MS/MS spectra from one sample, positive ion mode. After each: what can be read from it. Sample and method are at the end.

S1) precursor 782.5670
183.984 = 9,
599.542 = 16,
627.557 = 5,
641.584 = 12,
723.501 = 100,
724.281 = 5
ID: The ion is C42H82NNaO8P+. A better scan would help confirm this. Observed at 56.4 min.

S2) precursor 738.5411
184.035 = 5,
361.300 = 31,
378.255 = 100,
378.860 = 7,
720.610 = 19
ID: Ion C42H77NO7P+, likely [M+H]+ of C42H76NO7P; structure open. A better scan would help confirm this. Observed at 56.1 min.
Annotated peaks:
- 361.300 = C23H39NO2+•

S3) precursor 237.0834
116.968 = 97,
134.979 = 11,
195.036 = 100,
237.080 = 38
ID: Likely calcium adduct ion: CaC8H21O3S+. Observed at 56.6 min.

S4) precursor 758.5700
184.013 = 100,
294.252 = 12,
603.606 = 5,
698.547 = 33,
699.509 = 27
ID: Likely the lipid PC 34:2 (C42H80NO8P, [M+H]+). A better scan would help confirm this. Observed at 56.7 min.
Annotated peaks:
- 603.606 = C41H79O2+
- 698.547 = C40H77NO6P+

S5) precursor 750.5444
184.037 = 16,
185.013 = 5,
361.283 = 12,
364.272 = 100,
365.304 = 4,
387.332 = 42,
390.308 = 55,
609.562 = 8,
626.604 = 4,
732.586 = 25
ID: Best ion formula, uncertain: C43H77NO7P+. A better scan would help confirm this. Observed at 56.4 min.

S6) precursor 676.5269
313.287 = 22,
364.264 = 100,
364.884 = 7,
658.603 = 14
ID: Likely the lipid PE O-32:1 (C37H74NO7P, [M+H]+). Observed at 56.7 min.
Annotated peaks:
- 364.264 = C25H34NO+

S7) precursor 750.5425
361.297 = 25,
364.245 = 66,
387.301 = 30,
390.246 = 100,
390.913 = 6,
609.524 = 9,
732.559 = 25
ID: Best ion formula, uncertain: C43H77NO7P+. A better scan would help confirm this. Observed at 55.4 min.
Annotated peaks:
- 387.301 = C22H44O3P+
- 609.524 = C41H69O3+

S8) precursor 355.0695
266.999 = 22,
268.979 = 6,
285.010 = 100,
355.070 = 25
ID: Reads as siloxane background ion. Observed at 55.6 min.

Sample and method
Organism or sample type: Mus musculus
Mass spectrometer: LTQ Orbitrap Velos Pro
Preparation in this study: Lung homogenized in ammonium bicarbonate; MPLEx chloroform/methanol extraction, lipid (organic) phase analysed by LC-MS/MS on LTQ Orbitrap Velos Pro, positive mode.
Method: lipidomics LC-MS/MS positive mode, LTQ Orbitrap Velos Pro
Material: lung
Time: 1 days
Data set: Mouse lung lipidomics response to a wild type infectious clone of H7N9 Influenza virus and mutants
Tags: omics, lipidomics, H7N9
Accession: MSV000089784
